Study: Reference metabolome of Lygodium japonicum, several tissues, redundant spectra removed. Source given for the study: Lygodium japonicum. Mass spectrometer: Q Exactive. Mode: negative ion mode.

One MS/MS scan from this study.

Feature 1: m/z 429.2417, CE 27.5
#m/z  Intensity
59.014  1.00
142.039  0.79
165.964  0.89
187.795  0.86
Tentative composition C23H38ClO5-. Much of the strong signal is not assigned to this ion.
